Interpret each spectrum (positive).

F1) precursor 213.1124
79.0548 / 1 "C6H7+", 81.0704 / 1 "C6H9+", 86.0969 / 1, 91.0548 / 1 "C7H7+", 93.0704 / 2 "C7H9+", 95.0497 / 1 "C6H7O+", 97.0652 / 1 "C6H9O+", 104.0498 / 2, 105.0702 / 1 "C8H9+", 107.0859 / 11 "C8H11+", 109.0651 / 2 "C7H9O+", 110.0717 / 3, 111.0807 / 1 "C7H11O+", 113.0712 / 17, 119.0858 / 3 "C9H11+", 121.1014 / 6 "C9H13+", 123.0806 / 1 "C8H11O+", 125.0961 / 2 "C8H13O+", 127.0755 / 1 "C7H11O2+", 131.0856 / 2 "C10H11+", 135.0806 / 3 "C9H11O+", 135.1169 / 3 "C10H15+", 137.0594 / 1 "C8H9O2+", 139.0864 / 5, 147.0804 / 2 "C10H11O+", 149.0961 / 8 "C10H13O+", 152.1432 / 2, 153.0911 / 4 "C9H13O2+", 155.0704 / 2 "C8H11O3+", 165.0908 / 2 "C10H13O2+", 167.1064 / 2 "C10H15O2+", 171.0915 / 6, 177.0910 / 9 "C11H13O2+", 195.1017 / 3 "C11H15O3+", 195.1494 / 19, 213.1131 / 100 "C11H17O4+ precursor"
Result: Best ion formula, uncertain: C11H17O4+. (p = 0.81). RT 3.8 min.

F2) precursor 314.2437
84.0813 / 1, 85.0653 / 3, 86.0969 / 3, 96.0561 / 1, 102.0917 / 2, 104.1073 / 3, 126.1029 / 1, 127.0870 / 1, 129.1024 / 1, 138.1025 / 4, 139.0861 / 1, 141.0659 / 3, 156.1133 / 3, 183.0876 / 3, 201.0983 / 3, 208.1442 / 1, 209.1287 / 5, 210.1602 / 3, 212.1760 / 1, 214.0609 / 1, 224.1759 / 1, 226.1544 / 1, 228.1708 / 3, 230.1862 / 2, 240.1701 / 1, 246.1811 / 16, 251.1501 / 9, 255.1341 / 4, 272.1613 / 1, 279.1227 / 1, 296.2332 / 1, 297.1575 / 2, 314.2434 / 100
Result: Losses from the precursor: C5H8 to 246.1811. By mass alone: 156.1133 C7H14N3O+, 141.0659 C6H9N2O2+, 138.1025 C7H12N3+, 126.1029 C6H12N3+, 104.1073 C5H14NO+, 102.0917 C5H12NO+, 96.0561 C4H6N3+, 86.0969 C5H12N+, 85.0653 C5H9O+, 84.0813 C5H10N+. Often a marker: 104.1073 (choline), 86.0969 (leucine or isoleucine immonium); isomers are possible. No confident formula. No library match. RT 3.9 min.

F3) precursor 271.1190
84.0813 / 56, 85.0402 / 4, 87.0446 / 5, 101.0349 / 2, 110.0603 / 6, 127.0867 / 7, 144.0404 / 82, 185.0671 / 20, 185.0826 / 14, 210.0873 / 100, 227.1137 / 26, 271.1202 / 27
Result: By mass alone: 127.0867 C6H11N2O+, 110.0603 C6H8NO+, 87.0446 C4H7O2+, 84.0813 C5H10N+. Often a marker: 84.0813 (lysine or pipecolate immonium); isomers are possible. No confident formula. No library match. RT 3.9 min.

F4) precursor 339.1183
83.0497 / 7 "C5H7O+", 84.0450 / 3, 84.0812 / 7 "C5H10N+", 85.0289 / 7 "C4H5O2+", 86.0969 / 11 "C5H12N+", 93.0702 / 4, 95.0496 / 6 "C6H7O+", 97.0653 / 4, 99.0444 / 8 "C5H7O2+", 107.0862 / 3, 109.0650 / 7 "C7H9O+", 111.0444 / 4, 120.0813 / 3, 121.1015 / 3, 123.0807 / 5 "C8H11O+", 124.0760 / 3, 131.0853 / 3, 135.0804 / 5 "C9H11O+", 145.1009 / 4, 147.0805 / 4, 149.0968 / 4, 151.0751 / 3, 152.0707 / 4 "C8H10NO2+", 159.0809 / 4, 161.0963 / 6 "C11H13O+", 163.0740 / 3, 163.1115 / 7 "C11H15O+", 175.0863 / 8 "C10H11N2O+", 175.1114 / 3, 177.0911 / 3, 189.0911 / 3, 191.0816 / 100 "C10H11N2O2+", 275.1023 / 4, 304.2003 / 3, 321.1060 / 63, 321.1843 / 4
Result: C15H19N2O7+; most likely C15H18N2O7 as [M+H]+. No structure assigned. (p = 0.80). RT 3.8 min.
Chance of each structure for C15H18N2O7 [M+H]+: Cc1cc2[nH]c(=O)c(=O)n(C(O)C(O)C(=O)C(O)CO)c2cc1C (in silico), p=0.05 | Cc1cc2[nH]c(=O)c(=O)n(C(O)C(O)C(O)C(=O)CO)c2cc1C (in silico), p=0.05 | none of these, p=0.90

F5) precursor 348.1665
84.0811 / 4 "C5H10N+", 86.0969 / 5 "C5H12N+", 109.0651 / 3 "C7H9O+", 115.0868 / 3 "C5H11N2O+", 116.0707 / 3 "C5H10NO2+", 120.0811 / 11 "C8H10N+", 124.0758 / 13 "C7H10NO+", 126.0915 / 7 "C7H12NO+", 136.0618 / 5 "C5H6N5+", 141.0656 / 5 "C6H9N2O2+", 146.0599 / 5 "C9H8NO+", 166.0608 / 5 "C7H8N3O2+", 200.1070 / 5 "C13H14NO+", 201.0983 / 15 "C7H13N4O3+", 203.0003 / 11, 215.1175 / 4 "C13H15N2O+", 225.0695 / 19, 228.1701 / 3, 242.1270 / 4 "C11H18N2O4+•", 243.1127 / 39 "C14H15N2O2+", 273.8682 / 8, 274.1078 / 4, 275.1164 / 3, 285.1048 / 3, 285.1342 / 27 "C15H17N4O2+", 289.1175 / 22 "C13H15N5O3+•", 302.1491 / 3, 312.2280 / 17, 313.1262 / 3, 314.0082 / 8, 319.8739 / 36, 330.1123 / 3, 330.1446 / 3, 331.1051 / 4, 331.1398 / 22 "C16H19N4O4+", 348.1684 / 100 "C16H22N5O4+ precursor"
Result: Best ion formula, uncertain: C16H22N5O4+. (p = 0.58). RT 3.9 min.

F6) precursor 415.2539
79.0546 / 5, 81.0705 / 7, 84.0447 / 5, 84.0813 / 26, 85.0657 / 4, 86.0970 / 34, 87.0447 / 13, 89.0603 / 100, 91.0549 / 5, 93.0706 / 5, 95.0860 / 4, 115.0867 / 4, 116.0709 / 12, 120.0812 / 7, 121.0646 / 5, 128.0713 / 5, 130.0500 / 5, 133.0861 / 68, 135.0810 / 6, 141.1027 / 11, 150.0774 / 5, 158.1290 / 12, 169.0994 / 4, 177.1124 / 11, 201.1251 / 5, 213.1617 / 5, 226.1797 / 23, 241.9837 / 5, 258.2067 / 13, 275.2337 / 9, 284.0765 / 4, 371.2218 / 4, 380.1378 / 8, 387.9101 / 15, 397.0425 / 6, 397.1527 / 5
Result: By mass alone: 158.1290 C7H16N3O+, 141.1027 C7H13N2O+, 135.0810 C9H11O+, 133.0861 C6H13O3+, 128.0713 C6H10NO2+, 120.0812 C8H10N+, 116.0709 C5H10NO2+, 89.0603 C4H9O2+, 87.0447 C4H7O2+, 86.0970 C5H12N+, 84.0813 C5H10N+, 84.0447 C4H6NO+, 81.0705 C6H9+. Often a marker: 133.0861 (polyethylene glycol unit), 89.0603 (polyethylene glycol unit), 86.0970 (leucine or isoleucine immonium); isomers are possible. No confident formula. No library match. RT 3.9 min.

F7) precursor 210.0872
82.0658 / 5 "C5H8N+", 84.0812 / 3, 87.0193 / 2, 91.0547 / 2, 93.0702 / 2, 99.0192 / 2, 101.0350 / 3, 110.0605 / 23 "C6H8NO+", 122.0603 / 7 "C7H8NO+", 124.0760 / 2, 136.0757 / 6 "C8H10NO+", 144.0404 / 100 "C4H6N3O3+", 146.1045 / 3, 150.0911 / 2, 151.0753 / 22, 164.1058 / 6, 168.1022 / 3, 192.1007 / 6, 210.0874 / 27 "C9H12N3O3+ precursor"
Result: C9H12N3O3+; most likely C9H11N3O3 as [M+H]+. No structure assigned. (p = 0.76). RT 4.0 min.

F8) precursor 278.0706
84.0813 / 7, 120.0813 / 2, 137.0960 / 3, 148.0752 / 3, 161.0651 / 7, 187.0848 / 2, 204.1026 / 3, 215.0808 / 3, 231.0745 / 6, 231.9966 / 2, 232.0627 / 9, 232.0837 / 6 "C10H10N5O2+", 246.1317 / 6, 247.0701 / 2, 260.0600 / 100 "C11H10N5OS+", 260.0894 / 4, 260.1300 / 5, 260.1651 / 3, 263.0472 / 15 "C10H9N5O2S+•", 278.0706 / 22 "C11H12N5O2S+ precursor"
Result: Best ion formula, uncertain: C11H12N5O2S+. (p = 0.63). RT 3.9 min.

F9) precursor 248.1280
126.1026 / 3, 138.1025 / 5, 144.1132 / 2, 146.0601 / 3, 156.1132 / 6, 158.0600 / 7 "C10H8NO+", 159.0679 / 23 "C10H9NO+•", 160.0757 / 21 "C10H10NO+", 162.0661 / 4, 176.0706 / 3, 188.1069 / 3, 190.0861 / 2, 194.1653 / 3, 202.1226 / 18 "C13H16NO+", 212.1756 / 100, 230.1174 / 41 "C14H16NO2+", 231.1123 / 2
Result: Composition C14H18NO3+; not identified further. (p = 0.96). RT 3.8 min.

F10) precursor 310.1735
112.0372 / 3 "C3H7NNaO2+", 124.0758 / 2, 140.0681 / 15 "C5H11NNaO2+", 150.0525 / 4 "C6H9NNaO2+", 193.0950 / 2, 211.1052 / 57 "C8H16N2NaO3+", 310.1741 / 100 "C13H25N3NaO4+ precursor"
Result: [M+Na]+ of C13H25N3O4; a weak lead is Ala-Val-Val, CC(N)C(=O)NC(C(=O)NC(C(=O)O)C(C)C)C(C)C or something close to it. (p = 0.57). RT 4.0 min.
Chance of each structure for C13H25N3O4 [M+Na]+: Ala-Val-Val, CC(N)C(=O)NC(C(=O)NC(C(=O)O)C(C)C)C(C)C, p=0.57 | none of these, p=0.43

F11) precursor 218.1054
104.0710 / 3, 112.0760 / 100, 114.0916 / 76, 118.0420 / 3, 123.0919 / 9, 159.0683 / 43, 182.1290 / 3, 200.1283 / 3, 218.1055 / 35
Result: By mass alone: 123.0919 C7H11N2+, 114.0916 C6H12NO+, 112.0760 C6H10NO+. Tentative formulas, best first: C9H17ClN3O+ (score 0.09, explains 91%). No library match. RT 3.8 min.

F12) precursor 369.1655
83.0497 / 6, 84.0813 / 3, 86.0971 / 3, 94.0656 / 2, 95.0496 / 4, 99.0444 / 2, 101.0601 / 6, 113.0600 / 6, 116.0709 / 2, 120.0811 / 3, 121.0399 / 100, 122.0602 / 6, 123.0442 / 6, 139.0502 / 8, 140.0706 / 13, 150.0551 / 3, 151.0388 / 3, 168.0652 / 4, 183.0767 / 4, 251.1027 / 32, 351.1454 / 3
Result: Tentative formulas, best first: C17H25N2O7+ (score 0.69, explains 93%). Top candidate: [M+H]+ of C17H24N2O7. Under C17H25N2O7+: assigned ions: 251.1027 C12H15N2O4+, 183.0767 C8H11N2O3+, 140.0706 C7H10NO2+, 139.0502 C6H7N2O2+, 122.0602 C7H8NO+, 121.0399 C6H5N2O+, 113.0600 C6H9O2+, 101.0601 C5H9O2+, 95.0496 C6H7O+, 83.0497 C5H7O+. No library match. RT 3.8 min.

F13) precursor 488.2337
86.0968 / 2, 87.0448 / 2, 97.0288 / 13 "C5H5O2+", 111.0444 / 100 "C6H7O2+", 127.0396 / 2, 129.0547 / 2, 141.0179 / 3, 153.0546 / 12 "C8H9O3+", 155.0338 / 34 "C7H7O4+", 171.0652 / 4, 185.0809 / 3, 187.0598 / 3
Result: Best ion formula, uncertain: C19H38NO13+. (p = 0.73). RT 3.8 min.

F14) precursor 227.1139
81.0705 / 4 "C6H9+", 84.0561 / 3 "C3H6N3+", 84.0814 / 66 "C5H10N+", 86.0971 / 6 "C5H12N+", 93.0704 / 5 "C7H9+", 95.0496 / 4 "C6H7O+", 98.0604 / 3, 99.0444 / 3 "C5H7O2+", 105.0703 / 3, 107.0858 / 5, 109.0651 / 4 "C7H9O+", 119.0857 / 3, 121.0651 / 3, 121.1012 / 4, 123.0807 / 3, 125.0963 / 2, 127.0867 / 15 "C6H11N2O+", 139.0753 / 2, 140.1069 / 15 "C8H14NO+", 144.0404 / 14 "C4H6N3O3+", 145.1010 / 3, 146.0556 / 6 "C4H8N3O3+", 149.0961 / 5, 157.1337 / 6, 158.0922 / 4 "C6H12N3O2+", 159.0961 / 5, 163.0752 / 3, 163.1115 / 5, 167.1068 / 2, 169.0860 / 3, 185.0692 / 7, 191.1063 / 4, 199.0865 / 9, 209.1163 / 5, 210.0853 / 31, 227.1136 / 100 "C9H15N4O3+ precursor"
Result: Best ion formula, uncertain: C9H15N4O3+. (p = 0.63). RT 4.0 min.

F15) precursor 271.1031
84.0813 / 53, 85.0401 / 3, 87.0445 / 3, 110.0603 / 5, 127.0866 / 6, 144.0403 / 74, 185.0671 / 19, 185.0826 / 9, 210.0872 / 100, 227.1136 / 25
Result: Losses from the precursor: CO2 to 227.1136. Tentative formulas, best first: C10H15N4O5+ (score 0.72, explains 100%). Top candidate: [M+H]+ of C10H14N4O5. Under C10H15N4O5+: assigned ions: 227.1136 C9H15N4O3+, 210.0872 C9H12N3O3+, 185.0671 C6H9N4O3+, 144.0403 C4H6N3O3+, 127.0866 C6H11N2O+, 110.0603 C6H8NO+, 84.0813 C5H10N+. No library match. RT 3.9 min.

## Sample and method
Source given for the study: environmental samples
MS platform: Q Exactive
Preparation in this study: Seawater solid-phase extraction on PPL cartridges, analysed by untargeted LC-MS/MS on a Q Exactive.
Extract: PPL solid-phase extraction
Material: coastal sea water DOM
Study: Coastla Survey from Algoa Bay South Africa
